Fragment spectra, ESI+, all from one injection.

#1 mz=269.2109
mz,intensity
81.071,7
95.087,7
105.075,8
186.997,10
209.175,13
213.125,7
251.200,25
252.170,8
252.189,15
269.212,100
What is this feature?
Tentative composition C16H29O3+. Elutes at 0.9 min.

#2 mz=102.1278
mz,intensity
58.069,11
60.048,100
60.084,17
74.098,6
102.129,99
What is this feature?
Tentative composition C6H16N+. Elutes at 1.0 min.

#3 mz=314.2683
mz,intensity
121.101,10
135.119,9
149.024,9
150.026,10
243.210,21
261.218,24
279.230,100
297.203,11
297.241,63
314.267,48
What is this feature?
Likely formula C18H32O3 ([M+NH4]+, ion C18H36NO3+). Confidence 0.84. Elutes at 1.1 min.
Peak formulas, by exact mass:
314.267 C18H36NO3+ (precursor)
297.241 C18H33O3+ (loss of NH3)
279.230 C18H31O2+ (loss of H2O + NH3)
243.210 C18H27+ (loss of H9NO3)
121.101 C9H13+ (loss of C9H23NO3)

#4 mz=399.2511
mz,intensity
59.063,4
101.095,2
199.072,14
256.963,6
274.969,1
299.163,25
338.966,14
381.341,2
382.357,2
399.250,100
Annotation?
[M+H]+ of C18H39O7P; probably Tri(butoxyethyl)phosphate, CCCCOCCOP(=O)(OCCOCCCC)OCCOCCCC or a near isomer. Confidence 0.74. Elutes at 1.3 min.
Peak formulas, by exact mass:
399.250 C18H40O7P+ (precursor)
299.163 C12H28O6P+ (loss of C6H12O)
199.072 C6H16O5P+
101.095 C6H13O+
Chance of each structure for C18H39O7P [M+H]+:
Tri(butoxyethyl)phosphate, CCCCOCCOP(=O)(OCCOCCCC)OCCOCCCC: 0.40
none of these: 0.60

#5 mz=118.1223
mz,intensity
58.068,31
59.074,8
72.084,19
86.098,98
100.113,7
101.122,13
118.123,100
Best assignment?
Tentative composition C6H16NO+. This spectrum alone may not be enough to confirm it. Some main peaks are unassigned, so the spectrum may be mixed. Elutes at 2.2 min.

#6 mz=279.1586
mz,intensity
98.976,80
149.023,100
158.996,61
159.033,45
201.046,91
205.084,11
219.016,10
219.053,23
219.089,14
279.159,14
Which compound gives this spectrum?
Reads as calcium adduct ion (CaC10H27N2O4+). Confidence 0.73. Elutes at 2.2 min.

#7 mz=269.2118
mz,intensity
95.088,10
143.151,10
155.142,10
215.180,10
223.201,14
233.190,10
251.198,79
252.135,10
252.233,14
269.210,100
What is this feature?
Tentative composition C16H29O3+. Elutes at 2.3 min.

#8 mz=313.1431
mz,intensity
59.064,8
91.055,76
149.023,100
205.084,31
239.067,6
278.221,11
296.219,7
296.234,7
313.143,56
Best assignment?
[M+H]+ of C19H20O4; probably Benzyl butyl phthalate, CCCCOC(=O)c1ccccc1C(=O)OCc1ccccc1 or a near isomer. Class: Benzene and substituted derivatives. A better scan would help confirm this. Confidence 0.86. Elutes at 2.3 min.
Peak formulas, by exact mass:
313.143 C19H21O4+ (precursor)
149.023 C8H5O3+ (loss of C11H16O)
91.055 C7H7+
Chance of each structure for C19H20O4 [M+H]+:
Benzyl butyl phthalate, CCCCOC(=O)c1ccccc1C(=O)OCc1ccccc1: 0.86
none of these: 0.14

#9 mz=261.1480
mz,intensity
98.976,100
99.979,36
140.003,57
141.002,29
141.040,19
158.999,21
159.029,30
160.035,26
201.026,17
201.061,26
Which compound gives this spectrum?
Not annotated. Elutes at 2.3 min.

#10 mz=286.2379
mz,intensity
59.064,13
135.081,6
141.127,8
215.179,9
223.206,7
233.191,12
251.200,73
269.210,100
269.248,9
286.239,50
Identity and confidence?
Tentative composition C16H32NO3+. Confidence 0.80. Elutes at 2.4 min.
Peak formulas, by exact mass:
286.239 C16H32NO3+ (precursor)
269.210 C16H29O3+ (loss of NH3)
251.200 C16H27O2+ (loss of H2O + NH3)
233.191 C16H25O+ (loss of 2 H2O + NH3)
223.206 C15H27O+ (loss of CH5NO2)
215.179 C16H23+ (loss of H9NO3)
141.127 C9H17O+ (loss of C7H15NO2)
135.081 C9H11O+ (loss of C7H21NO2)

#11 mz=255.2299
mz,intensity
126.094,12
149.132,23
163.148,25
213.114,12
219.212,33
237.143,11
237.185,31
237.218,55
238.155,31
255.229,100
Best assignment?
Not annotated. Elutes at 2.4 min.

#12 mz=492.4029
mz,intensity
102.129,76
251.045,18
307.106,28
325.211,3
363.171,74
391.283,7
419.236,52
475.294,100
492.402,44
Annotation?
Tentative composition C30H54NO4+. This spectrum alone may not be enough to confirm it. Elutes at 2.6 min.

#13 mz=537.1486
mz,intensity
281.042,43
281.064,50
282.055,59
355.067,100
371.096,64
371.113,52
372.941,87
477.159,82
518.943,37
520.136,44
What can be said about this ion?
Likely siloxane background ion. A better scan would help confirm this. Confidence 0.93. Elutes at 3.0 min.

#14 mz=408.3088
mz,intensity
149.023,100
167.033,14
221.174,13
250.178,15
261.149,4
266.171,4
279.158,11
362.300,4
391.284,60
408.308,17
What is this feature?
Likely formula C24H38O4 ([M+NH4]+, ion C24H42NO4+). Class: Benzene and substituted derivatives. Confidence 0.87. Elutes at 3.2 min.
Peak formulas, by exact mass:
408.308 C24H42NO4+ (precursor)
391.284 C24H39O4+ (loss of NH3)
279.158 C16H23O4+ (loss of C8H19N)
221.174 C11H25O4+ (loss of C13H17N)
167.033 C8H7O4+
149.023 C8H5O3+
Chance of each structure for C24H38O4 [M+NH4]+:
Bis(2-ethylhexyl) terephthalate, CCCCC(CC)COC(=O)c1ccc(C(=O)OCC(CC)CCCC)cc1: 0.30
bis(2-ethylhexyl) benzene-1,3-dicarboxylate, CCCCC(CC)COC(=O)c1cccc(C(=O)OCC(CC)CCCC)c1: 0.09
dioctyl benzene-1,4-dicarboxylate, CCCCCCCCOC(=O)c1ccc(C(=O)OCCCCCCCC)cc1: 0.06
bis(6-methylheptyl) benzene-1,3-dicarboxylate, CC(C)CCCCCOC(=O)c1cccc(C(=O)OCCCCCC(C)C)c1: 0.04
dioctyl benzene-1,3-dicarboxylate, CCCCCCCCOC(=O)c1cccc(C(=O)OCCCCCCCC)c1: 0.04
none of these: 0.47

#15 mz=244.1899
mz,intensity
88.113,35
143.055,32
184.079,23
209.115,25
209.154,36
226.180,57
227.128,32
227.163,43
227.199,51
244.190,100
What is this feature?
Composition C13H26NO3+; not identified further. Elutes at 3.3 min.

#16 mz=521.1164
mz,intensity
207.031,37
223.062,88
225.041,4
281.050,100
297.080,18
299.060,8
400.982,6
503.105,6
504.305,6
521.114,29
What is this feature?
Likely siloxane background ion. Confidence 0.95. Elutes at 4.3 min.

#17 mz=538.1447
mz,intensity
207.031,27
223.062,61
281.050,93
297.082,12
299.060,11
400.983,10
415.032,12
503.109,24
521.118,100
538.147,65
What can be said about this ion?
Losses from the precursor: NH3 to 521.118, H2O + NH3 to 503.109. Elutes at 4.6 min.

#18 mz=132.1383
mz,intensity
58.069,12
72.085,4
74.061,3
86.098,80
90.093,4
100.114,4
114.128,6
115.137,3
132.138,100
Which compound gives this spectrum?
Tentative composition C7H18NO+. This spectrum alone may not be enough to confirm it. Elutes at 6.6 min.

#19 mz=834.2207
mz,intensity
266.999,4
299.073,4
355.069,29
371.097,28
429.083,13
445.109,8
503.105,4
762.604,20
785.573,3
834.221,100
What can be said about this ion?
Likely siloxane background ion. A better scan would help confirm this. Confidence 0.93. Elutes at 7.1 min.

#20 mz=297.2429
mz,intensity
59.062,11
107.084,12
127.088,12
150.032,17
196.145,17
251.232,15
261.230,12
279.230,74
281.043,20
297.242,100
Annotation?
Tentative composition C18H33O3+. Elutes at 7.4 min.

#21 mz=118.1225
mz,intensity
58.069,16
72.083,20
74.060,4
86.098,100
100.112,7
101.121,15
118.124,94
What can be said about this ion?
Tentative composition C6H16NO+. This spectrum alone may not be enough to confirm it. Some main peaks are unassigned, so the spectrum may be mixed. Elutes at 7.4 min.

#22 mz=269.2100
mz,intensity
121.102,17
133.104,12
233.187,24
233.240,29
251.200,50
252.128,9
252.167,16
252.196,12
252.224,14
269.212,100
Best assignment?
Composition C16H29O3+; not identified further. Elutes at 7.6 min.

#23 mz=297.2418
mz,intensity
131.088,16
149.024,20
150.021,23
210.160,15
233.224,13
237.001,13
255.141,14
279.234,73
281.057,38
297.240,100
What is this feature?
A weak lead: FA 18:2;O, C18H32O3, [M+H]+. Elutes at 7.6 min.

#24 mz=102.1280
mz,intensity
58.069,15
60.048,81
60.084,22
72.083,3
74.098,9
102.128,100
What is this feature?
Tentative composition C6H16N+. Some main peaks are unassigned, so the spectrum may be mixed. Elutes at 7.7 min.

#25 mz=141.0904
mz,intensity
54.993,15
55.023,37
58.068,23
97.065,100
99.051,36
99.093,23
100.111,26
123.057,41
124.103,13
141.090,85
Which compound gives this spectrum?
Unknown. Elutes at 18.0 min.

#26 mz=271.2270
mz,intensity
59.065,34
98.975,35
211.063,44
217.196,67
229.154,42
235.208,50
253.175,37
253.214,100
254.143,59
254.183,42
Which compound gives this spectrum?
Losses from the precursor: 3 H2O to 217.196. Elutes at 18.1 min.

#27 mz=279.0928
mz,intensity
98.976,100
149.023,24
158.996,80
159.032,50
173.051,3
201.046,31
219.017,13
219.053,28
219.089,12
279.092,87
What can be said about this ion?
Composition C18H16OP+; not identified further. Some main peaks are unassigned, so the spectrum may be mixed. Elutes at 18.2 min.

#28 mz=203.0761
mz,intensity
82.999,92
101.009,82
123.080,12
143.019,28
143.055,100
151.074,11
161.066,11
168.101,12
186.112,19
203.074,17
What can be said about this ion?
Losses from the precursor: C2H2O to 161.066, C2H4O2 to 143.055. Elutes at 18.2 min.

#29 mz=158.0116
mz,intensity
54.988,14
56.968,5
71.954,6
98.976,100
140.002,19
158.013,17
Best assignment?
Likely inorganic or metal-containing ion. Confidence 0.80. Elutes at 18.3 min.

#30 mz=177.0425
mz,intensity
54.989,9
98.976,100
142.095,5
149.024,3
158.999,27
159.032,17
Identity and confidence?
Likely metal adduct ion. Confidence 0.84. Elutes at 18.3 min.

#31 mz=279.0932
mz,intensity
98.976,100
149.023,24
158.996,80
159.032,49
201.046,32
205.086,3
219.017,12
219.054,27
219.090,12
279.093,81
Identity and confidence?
Composition C18H16OP+; not identified further. Some main peaks are unassigned, so the spectrum may be mixed. Elutes at 18.4 min.

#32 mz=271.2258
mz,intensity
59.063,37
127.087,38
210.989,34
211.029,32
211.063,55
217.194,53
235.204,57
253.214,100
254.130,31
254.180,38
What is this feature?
Losses from the precursor: H2O to 253.214, 2 H2O to 235.204, 3 H2O to 217.194. Elutes at 18.5 min.

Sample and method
Run details: run type: standard; material: standard lipid mix
Study: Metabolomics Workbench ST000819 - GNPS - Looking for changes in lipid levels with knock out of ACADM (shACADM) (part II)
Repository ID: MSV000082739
